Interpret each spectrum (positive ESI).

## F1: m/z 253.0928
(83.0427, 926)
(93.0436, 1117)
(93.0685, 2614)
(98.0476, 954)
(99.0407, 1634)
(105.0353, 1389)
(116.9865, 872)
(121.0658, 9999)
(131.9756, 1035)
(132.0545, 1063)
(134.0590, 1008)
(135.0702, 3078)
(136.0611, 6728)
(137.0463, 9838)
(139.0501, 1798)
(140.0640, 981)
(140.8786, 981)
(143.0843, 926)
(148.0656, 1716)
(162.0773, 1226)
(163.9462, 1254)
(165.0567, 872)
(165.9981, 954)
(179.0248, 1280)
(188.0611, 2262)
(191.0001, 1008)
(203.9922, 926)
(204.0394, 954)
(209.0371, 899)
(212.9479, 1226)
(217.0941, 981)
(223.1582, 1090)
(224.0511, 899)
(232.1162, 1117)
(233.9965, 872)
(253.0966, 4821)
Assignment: Fragments with one fitting formula: 139.0501 C6H7N2O2+, 137.0463 C5H5N4O+. Elutes at 0.8 min.

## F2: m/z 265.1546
(82.0688, 285)
(84.9604, 422)
(93.0405, 267)
(99.0819, 202)
(100.0744, 1153)
(101.0226, 208)
(103.0547, 535) = C8H7+
(114.9553, 202)
(118.9426, 220)
(119.0341, 214)
(120.0802, 9999) = C8H10N+
(121.0843, 261)
(130.9666, 356)
(132.0353, 261)
(133.0604, 226)
(149.0567, 220)
(151.0613, 238)
(166.0872, 7314) = C9H12NO2+ (loss of C5H9NO)
(167.0907, 814)
(168.0615, 208)
(196.0001, 226)
(200.1321, 1117) = C13H16N2+•
(201.1343, 238)
(202.1343, 202)
(209.0371, 249)
(217.9530, 232)
(218.1379, 238)
(228.1289, 594)
(237.0399, 261)
(238.0179, 285)
(246.1353, 2138)
(247.1380, 416)
Assignment: C14H21N2O3+; most likely C14H20N2O3 as [M+H]+. No structure assigned. This scan alone may not settle the call. Elutes at 1.1 min.
Chance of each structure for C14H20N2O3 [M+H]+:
2-(5-aminopentanoylamino)-3-phenylpropanoic acid, NCCCCC(=O)NC(Cc1ccccc1)C(=O)O (0.23)
not listed (0.77)

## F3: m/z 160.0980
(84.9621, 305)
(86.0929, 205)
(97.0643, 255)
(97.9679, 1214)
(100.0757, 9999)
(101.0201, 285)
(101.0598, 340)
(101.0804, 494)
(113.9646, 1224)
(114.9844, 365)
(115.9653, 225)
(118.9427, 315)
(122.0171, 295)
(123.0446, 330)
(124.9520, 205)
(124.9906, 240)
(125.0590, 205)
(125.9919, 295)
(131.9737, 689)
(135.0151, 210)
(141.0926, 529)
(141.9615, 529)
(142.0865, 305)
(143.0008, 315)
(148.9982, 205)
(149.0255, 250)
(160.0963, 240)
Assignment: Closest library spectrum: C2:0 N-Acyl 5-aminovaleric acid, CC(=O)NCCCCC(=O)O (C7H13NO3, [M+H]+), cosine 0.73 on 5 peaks; too weak to name it. Formula candidates: C7H14NO3+ 0.22. Precursor loses C2H4O2 to 100.0757. Elutes at 1.8 min.

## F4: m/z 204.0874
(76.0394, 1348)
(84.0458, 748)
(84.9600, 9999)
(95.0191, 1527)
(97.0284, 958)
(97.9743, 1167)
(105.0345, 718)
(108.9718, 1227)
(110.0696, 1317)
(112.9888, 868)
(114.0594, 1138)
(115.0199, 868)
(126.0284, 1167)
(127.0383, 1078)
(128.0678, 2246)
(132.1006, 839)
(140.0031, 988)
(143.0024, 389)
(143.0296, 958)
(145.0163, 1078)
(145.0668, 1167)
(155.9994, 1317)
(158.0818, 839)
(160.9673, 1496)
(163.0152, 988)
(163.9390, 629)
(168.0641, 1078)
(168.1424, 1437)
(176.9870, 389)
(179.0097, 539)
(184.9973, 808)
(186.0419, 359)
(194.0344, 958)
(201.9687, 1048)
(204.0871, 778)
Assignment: Ion formula probably C8H14NO5+. May be an in-source fragment. Much of the strong signal is not assigned to this ion. Elutes at 1.5 min.

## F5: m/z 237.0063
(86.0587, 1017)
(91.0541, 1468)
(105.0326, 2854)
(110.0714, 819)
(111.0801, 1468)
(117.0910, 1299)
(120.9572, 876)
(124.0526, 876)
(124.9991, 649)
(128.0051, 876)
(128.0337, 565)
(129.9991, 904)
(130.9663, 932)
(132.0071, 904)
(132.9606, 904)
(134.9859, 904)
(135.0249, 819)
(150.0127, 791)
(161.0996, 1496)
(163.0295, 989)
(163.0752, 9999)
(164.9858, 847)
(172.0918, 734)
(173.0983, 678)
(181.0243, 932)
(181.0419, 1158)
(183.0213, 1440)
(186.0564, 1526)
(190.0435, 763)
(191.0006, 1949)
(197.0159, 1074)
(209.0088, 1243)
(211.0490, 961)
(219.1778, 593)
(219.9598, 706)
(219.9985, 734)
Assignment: Precursor loses CH2O2 to 191.0006. Elutes at 1.6 min.

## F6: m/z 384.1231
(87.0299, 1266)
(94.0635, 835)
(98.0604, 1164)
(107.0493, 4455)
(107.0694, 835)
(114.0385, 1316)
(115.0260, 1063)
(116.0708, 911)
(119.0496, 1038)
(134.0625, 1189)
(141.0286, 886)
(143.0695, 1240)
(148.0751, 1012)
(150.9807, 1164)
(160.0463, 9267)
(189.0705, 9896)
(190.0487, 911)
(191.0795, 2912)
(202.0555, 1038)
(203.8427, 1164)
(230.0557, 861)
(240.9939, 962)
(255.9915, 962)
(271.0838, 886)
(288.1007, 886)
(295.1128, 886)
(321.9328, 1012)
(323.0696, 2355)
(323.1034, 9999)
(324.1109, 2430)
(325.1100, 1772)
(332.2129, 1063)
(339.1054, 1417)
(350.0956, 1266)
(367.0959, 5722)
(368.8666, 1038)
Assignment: Precursor loses NH3 to 367.0959. Fragments with one fitting formula: 116.0708 C5H10NO2+, 107.0493 C7H7O+, 98.0604 C5H8NO+. Elutes at 1.3 min.

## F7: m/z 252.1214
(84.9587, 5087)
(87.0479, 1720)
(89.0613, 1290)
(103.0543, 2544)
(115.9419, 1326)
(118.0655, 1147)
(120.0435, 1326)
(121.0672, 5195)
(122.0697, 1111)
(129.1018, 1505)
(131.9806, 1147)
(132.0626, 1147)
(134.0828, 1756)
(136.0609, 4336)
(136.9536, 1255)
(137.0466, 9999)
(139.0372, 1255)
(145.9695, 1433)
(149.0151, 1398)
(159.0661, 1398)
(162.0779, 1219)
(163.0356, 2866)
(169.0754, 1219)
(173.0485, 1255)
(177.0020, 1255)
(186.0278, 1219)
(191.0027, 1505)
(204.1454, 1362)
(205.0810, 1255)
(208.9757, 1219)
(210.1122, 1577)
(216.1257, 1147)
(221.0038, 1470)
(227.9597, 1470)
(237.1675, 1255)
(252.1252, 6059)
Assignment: Fragments with one fitting formula: 162.0779 C7H8N5+, 118.0655 C8H8N+, 103.0543 C8H7+. Elutes at 0.8 min.

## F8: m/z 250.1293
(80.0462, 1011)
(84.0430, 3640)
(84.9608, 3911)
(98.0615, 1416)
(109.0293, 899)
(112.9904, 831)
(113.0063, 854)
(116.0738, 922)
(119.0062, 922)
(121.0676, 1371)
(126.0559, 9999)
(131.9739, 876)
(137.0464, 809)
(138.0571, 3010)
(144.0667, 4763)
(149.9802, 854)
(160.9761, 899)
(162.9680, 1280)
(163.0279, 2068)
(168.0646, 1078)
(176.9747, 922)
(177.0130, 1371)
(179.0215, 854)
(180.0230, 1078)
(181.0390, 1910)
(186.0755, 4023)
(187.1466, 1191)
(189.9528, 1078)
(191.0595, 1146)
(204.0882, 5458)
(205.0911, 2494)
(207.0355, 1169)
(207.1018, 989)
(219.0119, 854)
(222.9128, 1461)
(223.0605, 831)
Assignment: Composition C10H20NO6+; not identified further. Elutes at 1.5 min.

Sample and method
Organism or sample type: Homo sapiens
Acquired on: maXis
Sample metadata: clinical group: rotavirus vaccine responder; recent antibiotic use: <1 week; extract: ethanol extraction; material: stool
Data set: CMI - UVA Fecal Metabolomics 10.11.2018
Accession: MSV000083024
